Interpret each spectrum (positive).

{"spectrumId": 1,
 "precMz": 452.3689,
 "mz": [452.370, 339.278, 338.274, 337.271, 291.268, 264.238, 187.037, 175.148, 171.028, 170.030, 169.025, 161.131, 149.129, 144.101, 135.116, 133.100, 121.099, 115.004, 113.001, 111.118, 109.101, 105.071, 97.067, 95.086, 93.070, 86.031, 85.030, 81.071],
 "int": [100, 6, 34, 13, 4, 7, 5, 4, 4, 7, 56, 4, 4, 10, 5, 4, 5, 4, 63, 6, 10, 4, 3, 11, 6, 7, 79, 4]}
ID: Low-mass fragments fit 135.116 C10H15+, 111.118 C8H15+, 109.101 C8H13+, 95.086 C7H11+, 93.070 C7H9+. Formula: undetermined. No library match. RT = 7.6 min

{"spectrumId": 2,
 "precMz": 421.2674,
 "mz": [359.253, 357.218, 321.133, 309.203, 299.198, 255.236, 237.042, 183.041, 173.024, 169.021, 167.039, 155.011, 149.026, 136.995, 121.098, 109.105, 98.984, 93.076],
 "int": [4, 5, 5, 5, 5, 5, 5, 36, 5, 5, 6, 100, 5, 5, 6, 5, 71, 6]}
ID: Ion formula probably C21H42O6P+. This ion alone may not settle the call. RT = 8.3 min.
Annotated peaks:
- m/z 357.218 C19H34O4P+
- m/z 299.198 C13H32O5P+
- m/z 183.041 C5H12O5P+
- m/z 155.011 C3H8O5P+
- m/z 98.984 H4O4P+

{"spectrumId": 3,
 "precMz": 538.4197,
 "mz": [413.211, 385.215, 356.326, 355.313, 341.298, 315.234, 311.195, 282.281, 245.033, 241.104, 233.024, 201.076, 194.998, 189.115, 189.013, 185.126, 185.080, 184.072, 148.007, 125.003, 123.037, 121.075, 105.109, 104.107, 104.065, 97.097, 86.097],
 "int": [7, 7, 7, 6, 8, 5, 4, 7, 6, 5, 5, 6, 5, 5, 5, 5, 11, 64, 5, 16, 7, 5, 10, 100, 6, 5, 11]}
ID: Low-mass fragments fit 104.107 C5H14NO+, 86.097 C5H12N+. Commonly read as 104.107 (choline), though other structures fit. Formula: undetermined. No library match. RT = 8.3 min

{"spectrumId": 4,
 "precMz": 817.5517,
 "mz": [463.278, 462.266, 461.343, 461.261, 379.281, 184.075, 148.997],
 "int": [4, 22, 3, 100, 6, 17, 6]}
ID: Ion formula probably C47H79NO8P+. What was isolated is the M+1 isotope of that ion. RT = 8.4 min

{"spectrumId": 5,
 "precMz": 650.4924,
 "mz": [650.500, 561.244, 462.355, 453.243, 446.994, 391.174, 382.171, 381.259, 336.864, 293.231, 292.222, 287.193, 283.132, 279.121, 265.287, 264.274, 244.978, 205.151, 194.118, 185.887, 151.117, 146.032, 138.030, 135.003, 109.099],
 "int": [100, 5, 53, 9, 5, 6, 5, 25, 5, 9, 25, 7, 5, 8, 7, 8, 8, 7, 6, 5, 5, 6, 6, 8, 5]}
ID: Ion formula probably C36H69NNaO7+. RT = 9.6 min.
Annotated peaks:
- m/z 650.500 C36H69NNaO7+ (precursor)
- m/z 462.355 C26H49NNaO4+
- m/z 381.259 C20H38NaO5+
- m/z 293.231 C15H33O5+
- m/z 279.121 C13H20NaO5+
- m/z 265.287 C19H37+
- m/z 194.118 C11H16NO2+
- m/z 138.030 C7H6O3+•

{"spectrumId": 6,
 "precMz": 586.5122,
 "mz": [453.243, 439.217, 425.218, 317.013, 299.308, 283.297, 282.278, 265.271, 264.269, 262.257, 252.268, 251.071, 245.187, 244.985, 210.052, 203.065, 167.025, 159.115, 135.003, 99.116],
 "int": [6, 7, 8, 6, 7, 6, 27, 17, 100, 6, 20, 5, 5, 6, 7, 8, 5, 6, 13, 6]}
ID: Likely the lipid Cer 38:5;O2 (C38H67NO3, [M+H]+). A better scan would help confirm this. RT = 10.9 min.
Annotated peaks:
- m/z 282.278 C18H36NO+
- m/z 264.269 C18H34N+
- m/z 252.268 C17H34N+
- m/z 99.116 C7H15+

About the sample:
Sample origin: Mus musculus
Instrument: maXis 4G
Treatment: vehicle
Material: jejunum
Extract: methanol-water (7:3)
Project: Bile acids gavage experiment
Keywords: bile acids, mice
